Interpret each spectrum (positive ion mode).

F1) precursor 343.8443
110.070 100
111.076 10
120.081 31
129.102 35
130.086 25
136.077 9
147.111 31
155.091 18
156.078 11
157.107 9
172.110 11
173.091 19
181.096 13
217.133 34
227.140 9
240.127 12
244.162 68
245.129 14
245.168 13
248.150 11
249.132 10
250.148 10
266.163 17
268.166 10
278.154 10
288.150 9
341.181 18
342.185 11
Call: Fragments with one fitting formula: 130.086 C6H12NO2+, 129.102 C6H13N2O+, 120.081 C8H10N+, 110.070 C5H8N3+. RT 189 s.

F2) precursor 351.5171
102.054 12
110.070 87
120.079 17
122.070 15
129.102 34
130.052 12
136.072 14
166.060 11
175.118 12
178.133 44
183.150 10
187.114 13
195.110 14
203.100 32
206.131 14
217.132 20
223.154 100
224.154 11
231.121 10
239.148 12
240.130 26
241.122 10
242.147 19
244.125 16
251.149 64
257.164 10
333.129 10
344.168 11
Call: Fragments with one fitting formula: 110.070 C5H8N3+, 102.054 C4H8NO2+. RT 192 s.

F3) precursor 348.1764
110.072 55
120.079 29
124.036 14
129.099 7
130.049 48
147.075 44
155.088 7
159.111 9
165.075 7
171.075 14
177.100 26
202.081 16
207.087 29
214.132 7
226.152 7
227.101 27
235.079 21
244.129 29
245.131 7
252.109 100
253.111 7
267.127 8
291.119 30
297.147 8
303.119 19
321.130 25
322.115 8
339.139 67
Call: Neutral losses: C2H7N to 303.119. Fragments with one fitting formula: 147.075 C5H11N2O3+, 130.049 C5H8NO3+. RT 166 s.

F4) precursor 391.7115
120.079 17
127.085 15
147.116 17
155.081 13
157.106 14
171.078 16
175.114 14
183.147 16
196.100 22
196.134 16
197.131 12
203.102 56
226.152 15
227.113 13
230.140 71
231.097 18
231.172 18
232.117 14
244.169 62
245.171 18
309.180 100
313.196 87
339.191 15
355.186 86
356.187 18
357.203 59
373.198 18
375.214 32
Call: Fragments with one fitting formula: 147.116 C11H15+. RT 186 s.

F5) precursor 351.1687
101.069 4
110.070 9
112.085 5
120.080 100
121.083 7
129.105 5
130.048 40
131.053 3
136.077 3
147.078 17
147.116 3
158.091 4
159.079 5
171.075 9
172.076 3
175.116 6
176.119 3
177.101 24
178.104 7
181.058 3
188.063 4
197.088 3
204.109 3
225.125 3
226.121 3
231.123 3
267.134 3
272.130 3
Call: [M+H]+ of C16H22N4O5; a weak lead is Gly-Phe-Gln, NCC(=O)NC(Cc1ccccc1)C(=O)NC(CCC(N)=O)C(=O)O or something close to it. Estimated probability 0.67. RT 163 s.
Possible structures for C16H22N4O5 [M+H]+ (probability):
  Gly-Phe-Gln, NCC(=O)NC(Cc1ccccc1)C(=O)NC(CCC(N)=O)C(=O)O (0.67)
  not listed (0.33)
Annotated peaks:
  120.080: C8H10N+
  147.078: C8H9N3+•
  171.075: C7H11N2O3+
  177.101: C10H13N2O+

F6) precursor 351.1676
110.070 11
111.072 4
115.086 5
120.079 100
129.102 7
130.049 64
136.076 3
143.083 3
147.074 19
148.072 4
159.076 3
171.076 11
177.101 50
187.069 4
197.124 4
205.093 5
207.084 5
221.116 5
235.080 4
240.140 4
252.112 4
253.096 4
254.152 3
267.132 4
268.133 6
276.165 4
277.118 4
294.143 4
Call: The ion is C16H23N4O5+. Estimated probability 0.94. RT 164 s.
Annotated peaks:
  110.070: C5H8N3+
  115.086: C5H11N2O+
  129.102: C6H13N2O+
  130.049: C5H8NO3+
  171.076: C7H11N2O3+
  177.101: C10H13N2O+
  197.124: C5H17N4O4+
  205.093: C6H13N4O4+
  221.116: C13H17O3+
  235.080: C10H11N4O3+

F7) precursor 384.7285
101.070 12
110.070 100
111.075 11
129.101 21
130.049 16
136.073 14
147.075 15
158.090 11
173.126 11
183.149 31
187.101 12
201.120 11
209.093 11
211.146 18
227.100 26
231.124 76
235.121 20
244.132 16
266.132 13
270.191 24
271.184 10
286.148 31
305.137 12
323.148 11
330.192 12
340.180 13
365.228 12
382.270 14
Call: Fragments with one fitting formula: 147.075 C5H11N2O3+, 130.049 C5H8NO3+, 110.070 C5H8N3+, 101.070 C4H9N2O+. RT 187 s.

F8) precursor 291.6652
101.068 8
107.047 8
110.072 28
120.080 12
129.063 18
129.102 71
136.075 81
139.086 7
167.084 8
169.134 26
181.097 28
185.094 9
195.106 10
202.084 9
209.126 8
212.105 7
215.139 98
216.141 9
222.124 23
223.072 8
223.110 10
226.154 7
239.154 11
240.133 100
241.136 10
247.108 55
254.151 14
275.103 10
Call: Not annotated. RT 183 s.

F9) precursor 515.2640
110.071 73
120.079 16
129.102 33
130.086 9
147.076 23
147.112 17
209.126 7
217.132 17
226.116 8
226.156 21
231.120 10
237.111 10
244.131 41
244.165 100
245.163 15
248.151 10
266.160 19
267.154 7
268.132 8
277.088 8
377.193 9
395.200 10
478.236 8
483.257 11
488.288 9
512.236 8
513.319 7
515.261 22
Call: Candidate ion formulas, none certain: C30H35N4O4+, score 0.14. Fragments with one fitting formula: 147.112 C6H15N2O2+, 129.102 C6H13N2O+. RT 161 s.

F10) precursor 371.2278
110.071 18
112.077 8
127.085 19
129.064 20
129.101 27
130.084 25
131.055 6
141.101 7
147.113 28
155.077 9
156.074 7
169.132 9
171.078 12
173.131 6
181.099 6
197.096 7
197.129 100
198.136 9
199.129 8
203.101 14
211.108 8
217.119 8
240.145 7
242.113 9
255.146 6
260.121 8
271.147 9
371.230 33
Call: C17H31N4O5+; most likely C17H30N4O5 as [M+H]+. No structure assigned. Estimated probability 0.81. RT 171 s.
Possible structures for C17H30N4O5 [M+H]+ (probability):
  Pyroglutamylisoleucyllysine, CCC(C)C(NC(=O)C1CCC(=O)N1)C(=O)NC(CCCCN)C(=O)O (0.11)
  PyroGlu-Leu-Lys, CC(C)CC(NC(=O)C1CCC(=O)N1)C(=O)NC(CCCCN)C(=O)O (0.11)
  not listed (0.78)
Annotated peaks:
  110.071: C5H8N3+
  127.085: C6H11N2O+
  141.101: C7H13N2O+
  147.113: C6H15N2O2+
  169.132: C9H17N2O+
  171.078: C10H9N3+•
  173.131: C13H17+
  197.096: C14H13O+
  197.129: C10H17N2O2+
  203.101: C8H15N2O4+
  211.108: C10H15N2O3+
  217.119: C9H17N2O4+
  242.113: C10H16N3O4+
  371.230: C17H31N4O5+ precursor

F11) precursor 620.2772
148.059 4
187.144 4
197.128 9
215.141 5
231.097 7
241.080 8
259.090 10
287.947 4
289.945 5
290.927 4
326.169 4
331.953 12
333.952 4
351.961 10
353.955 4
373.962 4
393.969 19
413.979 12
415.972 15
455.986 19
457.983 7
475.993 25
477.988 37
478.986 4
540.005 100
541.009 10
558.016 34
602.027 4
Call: The ion is C25H42N5O13+. This scan alone may not settle the call. Much of the strong signal is not assigned to this ion. RT 171 s.

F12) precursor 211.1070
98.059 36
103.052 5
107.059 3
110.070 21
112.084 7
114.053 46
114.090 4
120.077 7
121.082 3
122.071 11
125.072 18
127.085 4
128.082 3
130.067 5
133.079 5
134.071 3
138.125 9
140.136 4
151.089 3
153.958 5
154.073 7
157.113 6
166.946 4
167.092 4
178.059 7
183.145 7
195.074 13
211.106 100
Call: Ion formula probably C10H15N2O3+. This scan alone may not settle the call. RT 169 s.

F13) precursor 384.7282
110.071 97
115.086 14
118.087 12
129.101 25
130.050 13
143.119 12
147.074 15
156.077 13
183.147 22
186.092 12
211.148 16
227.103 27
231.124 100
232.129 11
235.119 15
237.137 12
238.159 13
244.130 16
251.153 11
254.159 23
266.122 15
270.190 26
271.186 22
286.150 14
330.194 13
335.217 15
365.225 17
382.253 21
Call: Fragments with one fitting formula: 130.050 C5H8NO3+, 118.087 C5H12NO2+, 115.086 C5H11N2O+. RT 189 s.

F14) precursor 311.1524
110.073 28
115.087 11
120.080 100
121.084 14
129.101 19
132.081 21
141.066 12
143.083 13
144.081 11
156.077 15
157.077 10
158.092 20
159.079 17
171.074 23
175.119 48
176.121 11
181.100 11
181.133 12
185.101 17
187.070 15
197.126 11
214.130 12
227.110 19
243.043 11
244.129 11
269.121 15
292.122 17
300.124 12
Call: Fragments with one fitting formula: 144.081 C10H10N+, 132.081 C9H10N+, 120.080 C8H10N+. RT 178 s.

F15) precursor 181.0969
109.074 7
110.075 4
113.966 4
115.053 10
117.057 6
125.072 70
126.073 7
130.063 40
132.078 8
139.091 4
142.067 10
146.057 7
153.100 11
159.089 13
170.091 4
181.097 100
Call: Ion formula probably C9H13N2O2+. This scan alone may not settle the call. RT 174 s.

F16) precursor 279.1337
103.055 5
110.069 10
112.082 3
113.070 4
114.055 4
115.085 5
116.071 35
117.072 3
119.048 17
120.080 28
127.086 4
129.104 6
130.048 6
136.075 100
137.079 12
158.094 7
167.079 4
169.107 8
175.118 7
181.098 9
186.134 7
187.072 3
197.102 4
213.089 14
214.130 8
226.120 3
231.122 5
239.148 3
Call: [M+H]+ of C14H18N2O4; a weak lead is tyrosyl-proline, NC(Cc1ccc(O)cc1)C(=O)N1CCCC1C(=O)O or something close to it. Class: Carboxylic acids and derivatives. Estimated probability 0.51. RT 176 s.
Possible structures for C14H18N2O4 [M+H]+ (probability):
  tyrosyl-proline, NC(Cc1ccc(O)cc1)C(=O)N1CCCC1C(=O)O (0.51)
  not listed (0.49)
Annotated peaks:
  103.055: C8H7+
  113.070: C5H9N2O+
  114.055: C5H8NO2+
  116.071: C5H10NO2+
  119.048: C8H7O+
  120.080: C8H10N+
  127.086: C6H11N2O+
  130.048: C5H8NO3+
  136.075: C8H10NO+

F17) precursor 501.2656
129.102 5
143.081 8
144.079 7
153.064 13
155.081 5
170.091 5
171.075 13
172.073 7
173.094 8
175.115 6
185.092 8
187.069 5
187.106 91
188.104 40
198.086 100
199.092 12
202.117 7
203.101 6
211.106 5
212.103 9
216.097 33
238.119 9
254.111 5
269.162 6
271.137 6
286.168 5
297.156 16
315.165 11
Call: Ion formula probably C21H37N6O8+. Estimated probability 0.55. RT 168 s.
Annotated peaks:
  129.102: C6H13N2O+
  143.081: C6H11N2O2+
  153.064: C5H7N5O+•
  155.081: C7H11N2O2+
  170.091: C7H12N3O2+
  185.092: C8H13N2O3+
  187.106: C8H15N2O3+
  198.086: C8H12N3O3+
  202.117: C8H16N3O3+
  203.101: C8H15N2O4+
  212.103: C9H14N3O3+
  216.097: C8H14N3O4+
  238.119: C11H16N3O3+
  297.156: C13H21N4O4+
  315.165: C13H23N4O5+

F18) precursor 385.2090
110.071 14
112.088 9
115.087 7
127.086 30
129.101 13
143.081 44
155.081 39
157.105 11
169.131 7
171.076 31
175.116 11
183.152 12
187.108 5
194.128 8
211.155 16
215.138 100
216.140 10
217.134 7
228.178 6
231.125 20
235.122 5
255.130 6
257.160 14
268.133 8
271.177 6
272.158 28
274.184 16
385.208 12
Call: Ion formula probably C17H29N4O6+. Estimated probability 0.56. RT 170 s.
Annotated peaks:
  110.071: C5H8N3+
  115.087: C5H11N2O+
  127.086: C6H11N2O+
  129.101: C6H13N2O+
  143.081: C6H11N2O2+
  155.081: C7H11N2O2+
  171.076: C7H11N2O3+
  187.108: C8H15N2O3+
  194.128: C10H16N3O+
  211.155: C10H19N4O+
  215.138: C10H19N2O3+
  217.134: C13H17N2O+
  231.125: C14H17NO2+•
  235.122: C16H15N2+
  255.130: C7H19N4O6+
  257.160: C11H21N4O3+
  271.177: C12H23N4O3+
  272.158: C12H22N3O4+
  385.208: C17H29N4O6+ precursor

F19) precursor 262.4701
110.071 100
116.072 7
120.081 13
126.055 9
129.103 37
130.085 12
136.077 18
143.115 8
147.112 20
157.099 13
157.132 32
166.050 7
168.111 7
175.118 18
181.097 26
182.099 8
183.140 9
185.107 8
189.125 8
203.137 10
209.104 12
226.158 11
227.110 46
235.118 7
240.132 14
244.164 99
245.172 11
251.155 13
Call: No confident match or formula. RT 180 s.

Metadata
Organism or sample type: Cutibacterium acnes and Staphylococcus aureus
Acquired on: maXis
Sample metadata: treatment: coculture; medium: BHI liquid medium; method: C18 reversed phase, ESI positive, maXis Q-TOF; strain: KPA171202 and JE2; material: culture supernatant XAD16 extract; setting: anaerobic culture
Title: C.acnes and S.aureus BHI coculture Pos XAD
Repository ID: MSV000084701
